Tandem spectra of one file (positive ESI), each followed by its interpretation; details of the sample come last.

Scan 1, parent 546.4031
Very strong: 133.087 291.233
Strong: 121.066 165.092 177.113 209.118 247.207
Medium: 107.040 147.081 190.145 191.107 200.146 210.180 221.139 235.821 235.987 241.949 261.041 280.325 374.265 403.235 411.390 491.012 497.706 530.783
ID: Tentatively CCCCCCCCCc1ccc(OCCOCCOCCOCCOCCOCCOCCO)cc1 or a related isomer (C29H52O8, [M+NH4]+). RT 13.8 min.
Candidates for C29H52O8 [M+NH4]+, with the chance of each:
  CCCCCCCCCc1ccc(OCCOCCOCCOCCOCCOCCOCCO)cc1 21%
  CCCCCCC(C)(C)c1ccc(OCCOCCOCCOCCOCCOCCOCCO)cc1 17%
  something else 62%

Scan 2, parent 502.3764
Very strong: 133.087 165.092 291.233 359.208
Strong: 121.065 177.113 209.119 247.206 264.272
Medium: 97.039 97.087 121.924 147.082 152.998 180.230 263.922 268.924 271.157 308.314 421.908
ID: Tentatively CCCCCCCCCc1ccc(OCCOCCOCCOCCOCCOCCO)cc1 or a related isomer (C27H48O7, [M+NH4]+). RT 13.9 min.
Candidates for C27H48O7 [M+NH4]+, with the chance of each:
  CCCCCCCCCc1ccc(OCCOCCOCCOCCOCCOCCO)cc1 37%
  CCCCCCC(C)(C)c1ccc(OCCOCCOCCOCCOCCOCCO)cc1 29%
  CCC(C)CCC(CC)c1ccc(OCCOCCOCCOCCOCCOCCO)cc1 4%
  something else 30%

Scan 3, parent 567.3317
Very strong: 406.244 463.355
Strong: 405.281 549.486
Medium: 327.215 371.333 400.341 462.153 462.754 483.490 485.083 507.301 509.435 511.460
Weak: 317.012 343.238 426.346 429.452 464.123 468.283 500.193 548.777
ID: Ion formula probably C29H52KO8+. This ion alone may not settle the call. RT 14.0 min.

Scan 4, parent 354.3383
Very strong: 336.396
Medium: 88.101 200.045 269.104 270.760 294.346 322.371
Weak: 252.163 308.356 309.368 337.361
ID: Ion formula probably C22H44NO2+. Some main peaks are unassigned, so the spectrum may be mixed. RT 14.0 min.

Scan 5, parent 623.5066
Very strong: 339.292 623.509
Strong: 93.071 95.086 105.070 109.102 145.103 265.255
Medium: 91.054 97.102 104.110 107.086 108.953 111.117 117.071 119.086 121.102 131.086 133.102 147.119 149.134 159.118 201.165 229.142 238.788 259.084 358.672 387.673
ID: Ion formula probably C41H67O4+. RT 14.0 min.

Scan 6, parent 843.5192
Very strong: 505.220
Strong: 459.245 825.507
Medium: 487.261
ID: Ion C46H77NaO10P+, likely [M+Na]+ of C46H77O10P; structure open. This scan alone may not settle the call. RT 14.0 min.

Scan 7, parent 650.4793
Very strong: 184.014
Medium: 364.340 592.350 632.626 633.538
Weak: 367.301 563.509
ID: Ion formula probably C34H69NO8P+. RT 14.0 min.

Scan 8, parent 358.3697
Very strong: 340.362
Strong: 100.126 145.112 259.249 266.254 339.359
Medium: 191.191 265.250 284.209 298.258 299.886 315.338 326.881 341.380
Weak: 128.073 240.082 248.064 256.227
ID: Ion formula probably C22H48NO2+. RT 14.0 min.

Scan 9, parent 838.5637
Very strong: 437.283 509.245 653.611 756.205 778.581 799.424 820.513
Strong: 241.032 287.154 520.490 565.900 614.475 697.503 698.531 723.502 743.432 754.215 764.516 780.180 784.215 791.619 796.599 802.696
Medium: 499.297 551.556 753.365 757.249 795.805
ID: Fragment formulas: 723.502 C41H72O8P+, 698.531 C43H73NO4P+, 697.503 C36H74O10P+, 614.475 C38H65NO3P+. Ion formula probably C46H81NO10P+. RT 14.1 min.

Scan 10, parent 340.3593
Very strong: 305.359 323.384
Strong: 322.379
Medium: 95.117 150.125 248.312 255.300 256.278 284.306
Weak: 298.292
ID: Ion formula probably C22H46NO+. This scan alone may not settle the call. Some main peaks are unassigned, so the spectrum may be mixed. RT 14.1 min.

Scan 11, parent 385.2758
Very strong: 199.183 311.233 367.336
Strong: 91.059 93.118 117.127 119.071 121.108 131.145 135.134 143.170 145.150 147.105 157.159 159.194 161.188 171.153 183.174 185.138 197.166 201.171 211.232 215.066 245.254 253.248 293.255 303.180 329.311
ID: Ion formula probably C25H37O3+. Some main peaks are unassigned, so the spectrum may be mixed. RT 14.1 min.

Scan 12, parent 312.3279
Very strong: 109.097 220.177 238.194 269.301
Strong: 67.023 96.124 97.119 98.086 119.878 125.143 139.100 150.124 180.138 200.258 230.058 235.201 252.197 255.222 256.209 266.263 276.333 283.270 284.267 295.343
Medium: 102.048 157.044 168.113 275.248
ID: The ion is C20H42NO+. This scan alone may not settle the call. Some main peaks are unassigned, so the spectrum may be mixed. RT 14.2 min.

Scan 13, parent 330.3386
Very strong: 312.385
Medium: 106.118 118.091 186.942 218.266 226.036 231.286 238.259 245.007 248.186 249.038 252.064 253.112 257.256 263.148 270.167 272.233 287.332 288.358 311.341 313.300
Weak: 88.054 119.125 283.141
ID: Ion formula probably C20H44NO2+. Some main peaks are unassigned, so the spectrum may be mixed. RT 14.2 min.

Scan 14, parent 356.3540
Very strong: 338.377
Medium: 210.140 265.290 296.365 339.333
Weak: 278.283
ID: The ion is C22H46NO2+. This scan alone may not settle the call. Some main peaks are unassigned, so the spectrum may be mixed. RT 14.2 min.

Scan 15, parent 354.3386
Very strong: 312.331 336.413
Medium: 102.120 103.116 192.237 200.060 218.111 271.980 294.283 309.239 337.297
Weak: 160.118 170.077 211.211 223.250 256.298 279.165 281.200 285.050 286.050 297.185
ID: Ion formula probably C22H44NO2+. Some main peaks are unassigned, so the spectrum may be mixed. RT 14.3 min.

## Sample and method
Species: Homo sapiens
MS platform: LTQ Orbitrap Velos
Treatment: viral protein NSP1 plasmid
Time: 48 h
Material: cells
Strain: HEK293T
Project: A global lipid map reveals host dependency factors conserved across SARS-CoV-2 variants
